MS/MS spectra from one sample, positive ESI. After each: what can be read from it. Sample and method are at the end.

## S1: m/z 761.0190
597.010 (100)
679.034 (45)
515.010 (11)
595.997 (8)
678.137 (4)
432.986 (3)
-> Reads as salt cluster ion (C18H27O18Na10+). This scan alone may not settle the call. (p = 0.84). Eluted at 158 s.

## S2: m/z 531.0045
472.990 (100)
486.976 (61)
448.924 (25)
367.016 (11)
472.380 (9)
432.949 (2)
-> Likely inorganic or metal-containing ion. This scan alone may not settle the call. (p = 0.63). Eluted at 159 s.

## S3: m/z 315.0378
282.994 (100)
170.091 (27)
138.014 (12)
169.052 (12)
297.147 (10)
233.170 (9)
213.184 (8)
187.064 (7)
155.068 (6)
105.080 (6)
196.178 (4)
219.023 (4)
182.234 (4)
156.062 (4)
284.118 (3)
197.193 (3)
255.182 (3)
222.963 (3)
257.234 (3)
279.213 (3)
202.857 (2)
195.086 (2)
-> Ion formula probably C7H18NaO8P2+. This scan alone may not settle the call. Eluted at 165 s.

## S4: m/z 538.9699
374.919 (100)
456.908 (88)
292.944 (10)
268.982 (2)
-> Likely inorganic or metal-containing ion. (p = 0.80). Eluted at 167 s.

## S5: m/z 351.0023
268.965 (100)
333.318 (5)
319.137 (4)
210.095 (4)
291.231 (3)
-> Reads as salt cluster ion (C8H12O8Na5+). This scan alone may not settle the call. (p = 0.95). Eluted at 172 s.

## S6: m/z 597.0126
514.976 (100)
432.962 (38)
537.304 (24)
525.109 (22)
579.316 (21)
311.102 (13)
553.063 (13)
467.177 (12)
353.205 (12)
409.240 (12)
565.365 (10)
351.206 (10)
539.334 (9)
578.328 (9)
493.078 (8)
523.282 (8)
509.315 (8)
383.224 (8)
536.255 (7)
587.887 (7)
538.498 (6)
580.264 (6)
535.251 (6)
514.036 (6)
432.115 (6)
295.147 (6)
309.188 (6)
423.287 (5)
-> Reads as salt cluster ion (C14H21O14Na8+). This scan alone may not settle the call. (p = 0.92). Eluted at 173 s.

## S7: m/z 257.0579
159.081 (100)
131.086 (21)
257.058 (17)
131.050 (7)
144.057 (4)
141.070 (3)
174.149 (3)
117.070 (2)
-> Formula candidates: C11H14O5P+ (89% of fragment height); C12H14ClO4+ (89% of fragment height). Precursor loses H3PO4 to 159.081. Small ions: 131.086 C10H11+. Eluted at 180 s.

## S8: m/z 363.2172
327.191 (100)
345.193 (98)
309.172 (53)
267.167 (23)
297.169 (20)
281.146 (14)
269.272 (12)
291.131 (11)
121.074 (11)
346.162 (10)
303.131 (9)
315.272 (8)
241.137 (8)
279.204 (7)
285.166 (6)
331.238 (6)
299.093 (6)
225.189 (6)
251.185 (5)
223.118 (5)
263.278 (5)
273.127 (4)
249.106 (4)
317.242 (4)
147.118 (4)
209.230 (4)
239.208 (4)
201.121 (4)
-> Ion formula C21H31O5+; adduct and structure open. This scan alone may not settle the call. Eluted at 181 s.

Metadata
Species: Homo sapiens
Mass spectrometer: LTQ Velos ETD
Clinical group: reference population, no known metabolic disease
Material: cerebrospinal fluid
Method: LC-MS/MS lipidomics, positive mode
Title: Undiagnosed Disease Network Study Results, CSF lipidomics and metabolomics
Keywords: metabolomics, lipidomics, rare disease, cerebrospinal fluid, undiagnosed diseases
